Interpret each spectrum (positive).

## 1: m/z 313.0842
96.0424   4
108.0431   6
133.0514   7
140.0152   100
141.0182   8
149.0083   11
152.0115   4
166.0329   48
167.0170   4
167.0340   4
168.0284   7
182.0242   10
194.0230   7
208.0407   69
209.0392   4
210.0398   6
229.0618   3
[M+H]+ of C13H16N2O5S, probably Acetaminophen mercapturate, CC(=O)Nc1ccc(O)c(SCC(NC(C)=O)C(=O)O)c1. Eluted at 89 s.
Peak assignments: 96.0424 = C5H6NO+ | 108.0431 = C6H6NO+ | 140.0152 = C6H6NOS+ | 166.0329 = C8H8NOS+ | 168.0284 = C7H6NO4+
Structure candidates for C13H16N2O5S [M+H]+, most likely first: Acetaminophen mercapturate, CC(=O)Nc1ccc(O)c(SCC(NC(C)=O)C(=O)O)c1 (79%) | not listed (21%)

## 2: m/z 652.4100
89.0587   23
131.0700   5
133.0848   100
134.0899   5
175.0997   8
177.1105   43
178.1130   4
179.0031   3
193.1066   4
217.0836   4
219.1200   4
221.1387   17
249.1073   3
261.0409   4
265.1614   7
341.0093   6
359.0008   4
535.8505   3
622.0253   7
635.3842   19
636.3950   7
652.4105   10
[M+NH4]+ of C28H58O15, probably HO-PEG14-OH, OCCOCCOCCOCCOCCOCCOCCOCCOCCOCCOCCOCCOCCOCCO. Eluted at 208 s.
Peak assignments: 89.0587 = C4H9O2+ from *CCOCCO | 131.0700 = C6H11O3+ | 133.0848 = C6H13O3+ from *CCOCCOCCO | 177.1105 = C8H17O4+ from *CCOCCOCCOCCO | 219.1200 = C10H19O5+ | 221.1387 = C10H21O5+ from *CCOCCOCCOCCOCCO | 265.1614 = C12H25O6+ from *CCOCCOCCOCCOCCOCCO | 635.3842 = C28H59O15+ loss of NH3 | 652.4105 = precursor
Structure candidates for C28H58O15 [M+NH4]+, most likely first: HO-PEG14-OH, OCCOCCOCCOCCOCCOCCOCCOCCOCCOCCOCCOCCOCCOCCO (84%) | not listed (16%)

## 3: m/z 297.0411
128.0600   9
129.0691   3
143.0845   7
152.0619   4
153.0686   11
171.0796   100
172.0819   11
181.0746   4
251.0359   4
Tentatively Desmethylnaproxen-6-O-sulfate, CC(C(=O)O)c1ccc2cc(OS(=O)(=O)O)ccc2c1 (C13H12O6S, [M+H]+). Class: Naphthalenes. Eluted at 205 s.
Peak assignments: 143.0845 = C11H11+ | 153.0686 = C12H9+ | 171.0796 = C12H11O+
Structure candidates for C13H12O6S [M+H]+, most likely first: Desmethylnaproxen-6-O-sulfate, CC(C(=O)O)c1ccc2cc(OS(=O)(=O)O)ccc2c1 (62%) | not listed (38%)

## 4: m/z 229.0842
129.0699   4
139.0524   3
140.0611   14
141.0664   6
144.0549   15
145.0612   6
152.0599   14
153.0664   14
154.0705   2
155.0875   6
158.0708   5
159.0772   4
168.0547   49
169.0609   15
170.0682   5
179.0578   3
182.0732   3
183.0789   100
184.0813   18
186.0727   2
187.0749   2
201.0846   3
Ion C14H13O3+, likely [M+H]+ of C14H12O3; structure open. Class: Naphthalenes. Eluted at 251 s.
Peak assignments: 129.0699 = C10H9+ | 183.0789 = C13H11O+ loss of CH2O2
Structure candidates for C14H12O3 [M+H]+, most likely first: 2-(6-methoxynaphthalen-2-yl)prop-2-enoic acid, C=C(C(=O)O)c1ccc2cc(OC)ccc2c1 (6%) | 2-(4-methoxynaphthalen-1-yl)prop-2-enoic acid, C=C(C(=O)O)c1ccc(OC)c2ccccc12 (4%) | not listed (90%)

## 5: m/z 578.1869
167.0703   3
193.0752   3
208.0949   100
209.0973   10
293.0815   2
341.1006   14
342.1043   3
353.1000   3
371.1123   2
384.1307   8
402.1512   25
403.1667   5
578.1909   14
Ion C27H32NO13+, likely [M+H]+ of C27H31NO13; structure open. Eluted at 141 s.
Peak assignments: 208.0949 = C11H14NO3+ | 341.1006 = C19H17O6+ | 384.1307 = C17H22NO9+ | 402.1512 = C21H24NO7+ | 578.1909 = precursor
Structure candidates for C27H31NO13 [M+H]+, most likely first: COc1ccc2c(c1OC)C(=O)OC2C1c2c(cc(O)c(OC3OC(C(=O)O)C(O)C(O)C3O)c2OC)CCN1C (in silico) (6%) | COc1ccc2c(c1OC)C(=O)OC2C1c2c(cc(OC3OC(C(=O)O)C(O)C(O)C3O)c(O)c2OC)CCN1C (in silico) (4%) | not listed (90%)

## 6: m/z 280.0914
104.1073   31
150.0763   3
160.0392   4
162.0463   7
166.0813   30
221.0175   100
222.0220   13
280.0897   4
[M+Na]+ of C8H20NO6P, probably Glycero-3-phosphocholine, C[N+](C)(C)CCOP(=O)([O-])OCC(O)CO. Class: Glycerophospholipids. Eluted at 16 s.
Peak assignments: 104.1073 = C5H14NO+ choline | 221.0175 = C5H11NaO6P+ from *CCOP(=O)([O-])OCC(O)CO | 280.0897 = precursor
Structure candidates for C8H20NO6P [M+Na]+, most likely first: Glycero-3-phosphocholine, C[N+](C)(C)CCOP(=O)([O-])OCC(O)CO (86%) | beta-glycerylphosphocholine, C[N+](C)(C)CCOP(=O)([O-])OC(CO)CO (7%) | not listed (7%)

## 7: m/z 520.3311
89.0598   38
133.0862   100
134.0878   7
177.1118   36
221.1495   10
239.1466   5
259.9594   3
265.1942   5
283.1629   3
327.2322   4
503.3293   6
[M+NH4]+ of C22H46O12, probably undecaethylene glycol, OCCOCCOCCOCCOCCOCCOCCOCCOCCOCCOCCO. Class: Organooxygen compounds. Eluted at 191 s.
Peak assignments: 89.0598 = C4H9O2+ from *CCOCCO | 133.0862 = C6H13O3+ from *CCOCCOCCO | 177.1118 = C8H17O4+ from *CCOCCOCCOCCO | 239.1466 = C10H23O6+ from *OCCOCCOCCOCCOCCO | 265.1942 = C20H25+
Structure candidates for C22H46O12 [M+NH4]+, most likely first: undecaethylene glycol, OCCOCCOCCOCCOCCOCCOCCOCCOCCOCCOCCO (75%) | not listed (25%)

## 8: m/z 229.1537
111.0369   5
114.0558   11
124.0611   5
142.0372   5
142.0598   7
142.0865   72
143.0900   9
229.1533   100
Tentatively Tmap, CC(C(=O)N1CCCC1C(=O)[O-])[N+](C)(C)C (C11H21N2O3, [M]+). Eluted at 24 s.
Peak assignments: 114.0558 = C5H8NO2+ | 142.0865 = C7H12NO2+ loss of C4H9NO | 229.1533 = precursor
Structure candidates, most likely first: Tmap, CC(C(=O)N1CCCC1C(=O)[O-])[N+](C)(C)C as [M]+ (65%) | C[N+](C)(C)CCC(=O)N1CCCC1C(=O)O as [M]+ (in silico) (3%) | not listed (32%)

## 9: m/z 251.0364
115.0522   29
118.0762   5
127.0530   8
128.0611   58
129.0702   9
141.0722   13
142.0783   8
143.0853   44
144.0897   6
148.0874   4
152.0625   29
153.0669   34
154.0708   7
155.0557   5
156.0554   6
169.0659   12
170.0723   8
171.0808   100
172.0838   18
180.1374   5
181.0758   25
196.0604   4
Tentative composition C13H9ClN2Na+. Another ion of the same compound would help confirm this. Some main peaks are unassigned, so the spectrum may be mixed. Eluted at 206 s.

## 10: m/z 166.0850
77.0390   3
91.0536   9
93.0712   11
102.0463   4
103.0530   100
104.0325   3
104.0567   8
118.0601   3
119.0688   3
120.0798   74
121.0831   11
Tentatively Phenylalanine, NC(Cc1ccccc1)C(=O)O (C9H11NO2, [M+H]+). Eluted at 27 s.
Peak assignments: 91.0536 = C7H7+ loss of C2H5NO2 | 93.0712 = C7H9+ loss of C2H3NO2 | 103.0530 = C8H7+ loss of CH5NO2 | 120.0798 = C8H10N+ loss of CH2O2
Structure candidates for C9H11NO2 [M+H]+, most likely first: Phenylalanine, NC(Cc1ccccc1)C(=O)O (67%) | not listed (33%)

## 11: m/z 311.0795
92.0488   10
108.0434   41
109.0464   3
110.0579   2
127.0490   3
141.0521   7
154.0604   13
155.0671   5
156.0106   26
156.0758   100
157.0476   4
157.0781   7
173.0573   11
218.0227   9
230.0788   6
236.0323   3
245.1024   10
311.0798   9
[M+H]+ of C12H14N4O4S, probably Sulfadimethoxine, COc1cc(NS(=O)(=O)c2ccc(N)cc2)nc(OC)n1. Class: Benzene and substituted derivatives. Eluted at 228 s.
Peak assignments: 92.0488 = C6H6N+ from *c1ccc(N)cc1 | 108.0434 = C6H6NO+ | 154.0604 = C6H8N3O2+ from *Nc1cc(OC)nc(OC)n1 | 156.0106 = C6H6NO2S+ from *S(=O)(=O)c1ccc(N)cc1 | 156.0758 = C6H10N3O2+ from *Nc1cc(OC)nc(OC)n1 | 218.0227 = C6H8N3O4S+ from *S(=O)(=O)Nc1cc(OC)nc(OC)n1 | 245.1024 = C12H13N4O2+ loss of H2O2S | 311.0798 = precursor
Structure candidates for C12H14N4O4S [M+H]+, most likely first: Sulfadimethoxine, COc1cc(NS(=O)(=O)c2ccc(N)cc2)nc(OC)n1 (78%) | sulphamoprine, COc1cc(OC)nc(NS(=O)(=O)c2ccc(N)cc2)n1 (9%) | Sulfadoxine, COc1ncnc(NS(=O)(=O)c2ccc(N)cc2)c1OC (5%) | not listed (8%)

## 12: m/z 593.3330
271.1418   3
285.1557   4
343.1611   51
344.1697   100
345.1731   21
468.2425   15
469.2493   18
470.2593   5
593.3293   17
Ion C33H45N4O6+, likely [M+H]+ of C33H44N4O6; structure open. Class: Tetrapyrroles and derivatives. Eluted at 248 s.
Peak assignments: 468.2425 = C26H34N3O5+ | 469.2493 = C30H33N2O3+ | 470.2593 = C26H36N3O5+ | 593.3293 = precursor
Structure candidates for C33H44N4O6 [M+H]+, most likely first: CCC1=C(C)C(Cc2[nH]c(C=C3N=C(CC4NC(=O)C(C)C4CC)C(C)=C3CCC(=O)O)c(CCC(=O)O)c2C)NC1=O (in silico) (16%) | not listed (84%)

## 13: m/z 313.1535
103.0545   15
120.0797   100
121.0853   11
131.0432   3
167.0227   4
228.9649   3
Ion C18H21N2O3+, likely [M+H]+ of C18H20N2O3; structure open. Eluted at 188 s.
Peak assignments: 103.0545 = C8H7+ | 120.0797 = C8H10N+
Structure candidates for C18H20N2O3 [M+H]+, most likely first: Phe-Phe, NC(Cc1ccccc1)C(=O)NC(Cc1ccccc1)C(=O)O (32%) | Cc1ccc(NC(=O)NC(Cc2ccccc2)C(=O)O)cc1C (5%) | not listed (63%)

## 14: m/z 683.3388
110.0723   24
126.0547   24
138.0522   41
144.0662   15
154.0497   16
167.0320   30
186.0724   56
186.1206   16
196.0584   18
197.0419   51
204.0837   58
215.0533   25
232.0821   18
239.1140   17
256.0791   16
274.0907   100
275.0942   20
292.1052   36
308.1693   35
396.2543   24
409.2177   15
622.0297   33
Formula: undetermined. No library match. Eluted at 181 s.

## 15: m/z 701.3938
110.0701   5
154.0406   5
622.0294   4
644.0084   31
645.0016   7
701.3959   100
Tentative composition C30H62NaO16+. Another ion of the same compound would help confirm this. Eluted at 214 s.

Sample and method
Organism: Homo sapiens
Acquired on: maXis
Study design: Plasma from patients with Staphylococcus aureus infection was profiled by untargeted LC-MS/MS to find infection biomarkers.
Run details: material: plasma
Data set: S aureus infection biomarkers
Accession: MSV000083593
